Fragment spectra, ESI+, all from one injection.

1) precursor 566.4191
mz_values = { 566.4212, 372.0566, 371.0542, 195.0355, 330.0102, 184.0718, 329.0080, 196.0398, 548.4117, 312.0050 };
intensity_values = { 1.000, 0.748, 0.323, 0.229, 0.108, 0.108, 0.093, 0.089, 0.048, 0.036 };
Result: Best ion formula, uncertain: C29H61NO7P+. Retention 3.8 min.

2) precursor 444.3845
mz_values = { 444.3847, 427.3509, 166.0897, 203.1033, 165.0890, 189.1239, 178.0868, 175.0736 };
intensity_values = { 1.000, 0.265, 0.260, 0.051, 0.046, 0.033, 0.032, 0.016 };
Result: Best ion formula, uncertain: C29H50NO2+. Another ion of the same compound would help confirm this. Retention 4.1 min.

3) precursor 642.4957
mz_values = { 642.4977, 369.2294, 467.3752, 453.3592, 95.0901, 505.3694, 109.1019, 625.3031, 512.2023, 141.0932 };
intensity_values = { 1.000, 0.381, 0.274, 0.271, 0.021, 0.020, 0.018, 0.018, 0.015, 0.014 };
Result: Ranked ion formulas (unconfirmed): C36H68NO8+ 0.73. Assuming C36H68NO8+: fragment formulas: 467.3752 C28H51O5+, 453.3592 C27H49O5+, 369.2294 C20H33O6+, 109.1019 C8H13+. Retention 4.6 min.

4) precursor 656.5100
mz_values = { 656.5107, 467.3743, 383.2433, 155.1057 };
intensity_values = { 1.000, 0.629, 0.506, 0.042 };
annotation = ["C37H70NO8+ precursor", "C28H51O5+", "C21H35O6+", ""]
Result: Best ion formula, uncertain: C37H70NO8+. Retention 4.9 min.

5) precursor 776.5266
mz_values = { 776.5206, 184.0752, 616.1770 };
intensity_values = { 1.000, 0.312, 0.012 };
annotation = ["C44H75NO8P+ precursor", "C12H10NO+", ""]
Result: Likely formula C44H74NO8P ([M+H]+, ion C44H75NO8P+). Retention 5.0 min.

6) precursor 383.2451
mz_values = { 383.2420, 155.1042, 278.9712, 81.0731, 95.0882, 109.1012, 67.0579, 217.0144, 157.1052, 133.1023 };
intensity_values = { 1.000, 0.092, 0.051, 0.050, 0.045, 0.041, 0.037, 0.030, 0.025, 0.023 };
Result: Fragments with one fitting formula: 133.1023 C10H13+, 109.1012 C8H13+. Retention 5.0 min.

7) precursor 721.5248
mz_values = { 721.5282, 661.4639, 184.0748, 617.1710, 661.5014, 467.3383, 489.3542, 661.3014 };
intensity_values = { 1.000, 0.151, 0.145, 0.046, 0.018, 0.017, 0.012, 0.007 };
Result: Best ion formula, uncertain: C39H75N2NaO6P+. A better scan would help confirm this. Retention 5.1 min.

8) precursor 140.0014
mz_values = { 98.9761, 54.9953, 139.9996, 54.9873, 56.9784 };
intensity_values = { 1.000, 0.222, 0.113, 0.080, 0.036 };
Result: Reads as inorganic or metal-containing ion. Retention 5.2 min.

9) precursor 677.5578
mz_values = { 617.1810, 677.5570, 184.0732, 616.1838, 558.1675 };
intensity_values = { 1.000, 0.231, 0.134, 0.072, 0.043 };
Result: Best ion formula, uncertain: C37H78N2O6P+. Some main peaks are unassigned, so the spectrum may be mixed. Retention 5.4 min.

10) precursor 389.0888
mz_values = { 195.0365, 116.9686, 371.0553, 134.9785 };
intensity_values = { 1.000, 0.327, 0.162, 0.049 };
annotation = ["", "C3FNOS+•", "C18H11F2N3O2S+•", ""]
Result: Likely formula C18H14F2N4O2S ([M+H]+, ion C18H15F2N4O2S+). Retention 5.5 min.
Candidates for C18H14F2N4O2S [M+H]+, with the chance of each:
- CCOc1ccc2nc(NC(=O)c3ccc4nc(C(F)F)[nH]c4c3)sc2c1, p=43%
- not listed, p=57%

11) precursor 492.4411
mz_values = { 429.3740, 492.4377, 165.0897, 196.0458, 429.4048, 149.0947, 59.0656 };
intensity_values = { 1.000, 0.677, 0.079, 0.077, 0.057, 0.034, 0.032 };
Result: Ranked ion formulas (unconfirmed): C31H58NO3+ 0.26. Retention 5.5 min.

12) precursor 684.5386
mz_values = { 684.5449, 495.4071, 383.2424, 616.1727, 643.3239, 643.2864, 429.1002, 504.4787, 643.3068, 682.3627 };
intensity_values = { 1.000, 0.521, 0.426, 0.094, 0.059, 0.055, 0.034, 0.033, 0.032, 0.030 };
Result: Ranked ion formulas (unconfirmed): C39H74NO8+ 0.10. Retention 5.6 min.

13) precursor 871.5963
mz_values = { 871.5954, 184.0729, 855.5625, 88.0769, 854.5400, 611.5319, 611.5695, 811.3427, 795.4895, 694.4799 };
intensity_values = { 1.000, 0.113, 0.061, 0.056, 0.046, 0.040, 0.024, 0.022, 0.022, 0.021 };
annotation = ["C50H84N2O8P+ precursor", "C5H15NO4P+", "C49H80N2O8P+", "", "", "", "", "", "", "C39H69NO7P+"]
Result: Best ion formula, uncertain: C50H84N2O8P+. Retention 5.7 min.

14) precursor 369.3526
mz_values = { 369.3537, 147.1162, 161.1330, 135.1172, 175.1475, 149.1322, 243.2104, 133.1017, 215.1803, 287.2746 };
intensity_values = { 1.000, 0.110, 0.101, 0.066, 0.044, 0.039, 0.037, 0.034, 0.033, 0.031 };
annotation = ["C27H45+ precursor", "C11H15+", "C12H17+", "C10H15+", "C13H19+", "C11H17+", "C18H27+", "C10H13+", "C16H23+", "C21H35+"]
Result: Tentatively Cholesterol, CC(C)CCCC(C)C1CCC2C3CC=C4CC(O)CCC4(C)C3CCC12C or a related isomer (C27H46O, [M+H-H2O]+). Class: Steroids and steroid derivatives. Retention 6.0 min.
Candidates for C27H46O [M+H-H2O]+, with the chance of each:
- Cholesterol, CC(C)CCCC(C)C1CCC2C3CC=C4CC(O)CCC4(C)C3CCC12C, p=30%
- not listed, p=70%

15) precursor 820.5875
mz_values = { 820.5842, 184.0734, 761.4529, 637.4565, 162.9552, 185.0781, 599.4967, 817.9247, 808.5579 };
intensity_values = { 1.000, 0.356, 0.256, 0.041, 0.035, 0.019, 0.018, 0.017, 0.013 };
annotation = ["C47H83NO8P+ precursor", "C5H15NO4P+", "", "", "", "", "", "", ""]
Result: Best ion formula, uncertain: C47H83NO8P+. Retention 6.1 min.

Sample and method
Organism listed for the study: Homo sapiens/Rattus norvegicus
Sample: method: QTOF positive mode
Data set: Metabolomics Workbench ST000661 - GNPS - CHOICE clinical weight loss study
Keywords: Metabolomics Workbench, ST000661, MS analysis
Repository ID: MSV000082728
